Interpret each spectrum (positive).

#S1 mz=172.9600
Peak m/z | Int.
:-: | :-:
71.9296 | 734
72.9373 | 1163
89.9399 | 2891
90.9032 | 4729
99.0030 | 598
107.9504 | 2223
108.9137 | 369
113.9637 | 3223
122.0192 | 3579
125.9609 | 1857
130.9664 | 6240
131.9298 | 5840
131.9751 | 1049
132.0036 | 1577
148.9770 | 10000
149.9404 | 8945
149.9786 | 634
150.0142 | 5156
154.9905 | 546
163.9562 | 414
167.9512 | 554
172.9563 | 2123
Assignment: Reads as inorganic or metal-containing ion. It comes off at 2.5 min.

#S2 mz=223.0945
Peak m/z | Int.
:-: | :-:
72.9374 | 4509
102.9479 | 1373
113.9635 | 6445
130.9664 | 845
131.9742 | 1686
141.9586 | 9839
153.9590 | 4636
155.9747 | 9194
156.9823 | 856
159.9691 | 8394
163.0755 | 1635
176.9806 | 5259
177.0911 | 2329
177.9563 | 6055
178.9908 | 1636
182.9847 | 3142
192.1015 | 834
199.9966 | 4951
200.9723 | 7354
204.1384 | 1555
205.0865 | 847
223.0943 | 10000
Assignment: Reads as inorganic or metal-containing ion. It comes off at 2.4 min.

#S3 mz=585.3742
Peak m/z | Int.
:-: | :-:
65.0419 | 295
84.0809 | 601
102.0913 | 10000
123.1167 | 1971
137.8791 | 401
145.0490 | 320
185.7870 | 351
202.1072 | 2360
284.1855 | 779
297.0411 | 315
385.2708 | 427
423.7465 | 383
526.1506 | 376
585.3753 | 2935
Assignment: Best ion formula, uncertain: C30H53N2O9+. It comes off at 2.3 min.
Candidates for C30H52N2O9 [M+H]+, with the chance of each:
  0.10 CC1(C)CC(OC(=O)CCC(=O)OC2CC(C)(C)N(CCOC(=O)CCC(=O)O)C(C)(C)C2)CC(C)(C)N1CCO (in silico)
  0.90 not listed

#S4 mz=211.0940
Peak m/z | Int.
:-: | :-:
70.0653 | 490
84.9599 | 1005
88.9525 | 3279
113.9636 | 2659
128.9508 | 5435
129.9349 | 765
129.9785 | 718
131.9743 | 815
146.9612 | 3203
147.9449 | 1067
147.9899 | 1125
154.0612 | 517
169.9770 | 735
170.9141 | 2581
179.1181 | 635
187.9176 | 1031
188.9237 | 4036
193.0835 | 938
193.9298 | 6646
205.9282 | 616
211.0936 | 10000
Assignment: Reads as inorganic or metal-containing ion. It comes off at 2.1 min.

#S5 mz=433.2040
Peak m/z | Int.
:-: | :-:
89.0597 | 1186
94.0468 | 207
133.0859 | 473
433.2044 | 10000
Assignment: C18H34NaO10+; most likely C18H34O10 as [M+Na]+. No structure assigned. Another ion of the same compound would help confirm this. It comes off at 2.4 min.

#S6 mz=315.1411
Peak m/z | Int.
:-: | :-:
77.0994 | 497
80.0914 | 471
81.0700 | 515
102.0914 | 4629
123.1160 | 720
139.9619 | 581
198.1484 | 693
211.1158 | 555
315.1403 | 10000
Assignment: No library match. No formula scored well. Low-mass fragments fit 102.0914 C5H12NO+, 81.0700 C6H9+. It comes off at 2.2 min.

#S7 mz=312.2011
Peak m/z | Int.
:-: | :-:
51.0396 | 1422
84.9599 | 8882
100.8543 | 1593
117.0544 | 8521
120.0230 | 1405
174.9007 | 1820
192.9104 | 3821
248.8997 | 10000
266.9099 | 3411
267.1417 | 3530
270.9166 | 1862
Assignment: Best ion formula, uncertain: C13H30NO7+. This spectrum alone may not be enough to confirm it. Much of the strong signal is not assigned to this ion. It comes off at 2.2 min.

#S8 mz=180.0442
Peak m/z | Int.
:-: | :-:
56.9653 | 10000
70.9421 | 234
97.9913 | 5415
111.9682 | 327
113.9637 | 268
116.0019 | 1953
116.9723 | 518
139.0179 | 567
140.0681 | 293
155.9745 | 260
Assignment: Probably not a sample metabolite as such: calcium adduct ion, CaC6H10N3O+. It comes off at 2.5 min.

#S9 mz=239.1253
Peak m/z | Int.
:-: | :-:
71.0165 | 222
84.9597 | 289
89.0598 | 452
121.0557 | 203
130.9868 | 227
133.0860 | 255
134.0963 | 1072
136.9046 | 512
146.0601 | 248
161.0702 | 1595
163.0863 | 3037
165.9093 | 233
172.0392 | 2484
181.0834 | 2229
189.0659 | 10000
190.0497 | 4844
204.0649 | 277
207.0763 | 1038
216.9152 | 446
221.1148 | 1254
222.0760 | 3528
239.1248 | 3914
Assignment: Best ion formula, uncertain: C11H20NaO4+. This spectrum alone may not be enough to confirm it. Much of the strong signal is not assigned to this ion. It comes off at 2.4 min.

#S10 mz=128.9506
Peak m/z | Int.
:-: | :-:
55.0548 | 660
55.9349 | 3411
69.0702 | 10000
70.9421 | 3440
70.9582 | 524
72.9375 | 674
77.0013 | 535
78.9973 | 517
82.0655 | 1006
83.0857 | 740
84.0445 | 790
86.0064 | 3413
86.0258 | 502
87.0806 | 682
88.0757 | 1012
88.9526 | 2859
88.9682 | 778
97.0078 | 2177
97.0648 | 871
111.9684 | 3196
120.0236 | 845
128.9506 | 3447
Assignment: Reads as inorganic or metal-containing ion. A better scan would help confirm this. It comes off at 2.3 min.

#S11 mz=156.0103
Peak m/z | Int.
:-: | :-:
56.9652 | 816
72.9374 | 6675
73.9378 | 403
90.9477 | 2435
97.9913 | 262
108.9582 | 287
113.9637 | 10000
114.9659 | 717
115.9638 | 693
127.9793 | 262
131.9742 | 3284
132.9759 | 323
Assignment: Reads as inorganic or metal-containing ion. It comes off at 2.4 min.

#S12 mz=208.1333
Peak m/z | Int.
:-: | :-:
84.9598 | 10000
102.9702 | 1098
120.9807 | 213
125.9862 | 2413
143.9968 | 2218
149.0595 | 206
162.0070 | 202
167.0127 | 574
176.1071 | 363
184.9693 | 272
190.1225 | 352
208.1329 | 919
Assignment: The ion is C12H18NO2+. A better scan would help confirm this. Much of the strong signal is not assigned to this ion. It comes off at 2.4 min.

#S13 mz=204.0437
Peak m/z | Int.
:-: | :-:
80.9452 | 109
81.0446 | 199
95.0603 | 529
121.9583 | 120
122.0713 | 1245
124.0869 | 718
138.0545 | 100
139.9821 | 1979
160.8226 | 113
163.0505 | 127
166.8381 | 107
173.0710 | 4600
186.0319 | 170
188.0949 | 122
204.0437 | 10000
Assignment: Best ion formula, uncertain: C6H10N3O3S+. A better scan would help confirm this. It comes off at 2.4 min.

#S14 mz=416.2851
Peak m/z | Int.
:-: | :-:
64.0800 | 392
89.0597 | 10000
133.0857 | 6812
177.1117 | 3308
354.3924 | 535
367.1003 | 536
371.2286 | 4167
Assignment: C18H42NO9+; most likely C18H38O9 as [M+NH4]+. No structure assigned. Likely class: Organooxygen compounds. It comes off at 2.5 min.
Candidates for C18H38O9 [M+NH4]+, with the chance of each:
  0.41 3,6,9,12,15,18,21,24-octaoxahexacosan-1-ol, CCOCCOCCOCCOCCOCCOCCOCCOCCO
  0.59 not listed

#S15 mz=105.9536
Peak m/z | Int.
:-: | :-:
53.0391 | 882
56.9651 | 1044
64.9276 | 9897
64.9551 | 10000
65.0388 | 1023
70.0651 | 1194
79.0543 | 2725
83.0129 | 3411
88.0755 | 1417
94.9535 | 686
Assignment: Reads as inorganic or metal-containing ion. A better scan would help confirm this. It comes off at 2.3 min.

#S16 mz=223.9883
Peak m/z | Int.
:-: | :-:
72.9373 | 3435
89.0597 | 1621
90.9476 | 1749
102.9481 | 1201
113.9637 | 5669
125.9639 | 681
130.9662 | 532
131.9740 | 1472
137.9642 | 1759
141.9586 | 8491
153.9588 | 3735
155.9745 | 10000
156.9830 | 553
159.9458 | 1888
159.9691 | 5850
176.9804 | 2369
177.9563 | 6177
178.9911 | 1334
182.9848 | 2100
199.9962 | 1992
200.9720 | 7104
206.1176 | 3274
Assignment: Reads as inorganic or metal-containing ion. It comes off at 2.2 min.

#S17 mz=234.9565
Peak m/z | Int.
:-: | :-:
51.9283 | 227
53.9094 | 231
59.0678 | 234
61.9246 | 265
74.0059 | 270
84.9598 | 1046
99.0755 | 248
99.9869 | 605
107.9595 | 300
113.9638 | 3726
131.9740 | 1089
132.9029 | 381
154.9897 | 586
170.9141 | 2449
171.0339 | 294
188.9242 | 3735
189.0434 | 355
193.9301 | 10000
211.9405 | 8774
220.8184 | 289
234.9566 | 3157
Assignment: Reads as inorganic or metal-containing ion. It comes off at 2.5 min.

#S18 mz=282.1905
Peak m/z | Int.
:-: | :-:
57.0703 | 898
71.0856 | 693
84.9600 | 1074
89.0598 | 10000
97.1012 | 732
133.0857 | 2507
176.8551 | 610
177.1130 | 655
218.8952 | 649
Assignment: Likely 18-Crown-6, C1COCCOCCOCCOCCOCCO1 (C12H24O6, [M+NH4]+). Likely class: Organooxygen compounds. It comes off at 2.3 min.
Candidates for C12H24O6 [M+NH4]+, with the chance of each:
  0.77 18-Crown-6, C1COCCOCCOCCOCCOCCO1
  0.23 not listed

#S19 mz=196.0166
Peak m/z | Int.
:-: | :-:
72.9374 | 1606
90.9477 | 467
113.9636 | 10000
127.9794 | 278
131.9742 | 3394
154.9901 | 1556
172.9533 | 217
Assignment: Reads as inorganic or metal-containing ion. It comes off at 2.4 min.

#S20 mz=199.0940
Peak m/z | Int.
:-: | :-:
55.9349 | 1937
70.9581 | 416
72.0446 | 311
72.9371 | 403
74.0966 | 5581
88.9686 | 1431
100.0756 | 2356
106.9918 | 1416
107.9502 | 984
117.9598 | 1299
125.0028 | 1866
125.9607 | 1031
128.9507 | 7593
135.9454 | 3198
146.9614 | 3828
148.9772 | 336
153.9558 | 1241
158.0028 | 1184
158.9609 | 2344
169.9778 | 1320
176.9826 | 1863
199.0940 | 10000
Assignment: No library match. No formula scored well. It comes off at 2.3 min.

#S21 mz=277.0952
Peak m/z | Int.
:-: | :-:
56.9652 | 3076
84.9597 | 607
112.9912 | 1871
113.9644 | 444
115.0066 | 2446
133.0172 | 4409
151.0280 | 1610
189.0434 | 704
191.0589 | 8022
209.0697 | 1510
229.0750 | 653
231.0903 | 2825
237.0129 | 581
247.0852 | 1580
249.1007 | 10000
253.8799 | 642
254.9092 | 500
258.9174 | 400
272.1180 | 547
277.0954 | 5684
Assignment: Probably not a sample metabolite as such: calcium adduct ion, CaC10H21O6+. It comes off at 2.2 min.

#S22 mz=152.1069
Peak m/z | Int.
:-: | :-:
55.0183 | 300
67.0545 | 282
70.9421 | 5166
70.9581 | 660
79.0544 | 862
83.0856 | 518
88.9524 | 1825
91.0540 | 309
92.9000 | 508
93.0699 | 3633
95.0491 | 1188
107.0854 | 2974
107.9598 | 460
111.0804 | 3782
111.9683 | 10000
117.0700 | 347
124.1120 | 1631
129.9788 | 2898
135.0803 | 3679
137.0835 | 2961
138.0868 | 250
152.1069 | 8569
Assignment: The ion is C9H14NO+. It comes off at 2.2 min.

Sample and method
Sample origin: Mus musculus
Instrument: Q Exactive
Treatment: sleep deprivation
Extract: methanol-water (4:1)
Material: serum
Strain: C57BL/6N
Method: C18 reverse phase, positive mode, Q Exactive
Study: ONR Primary - plasma
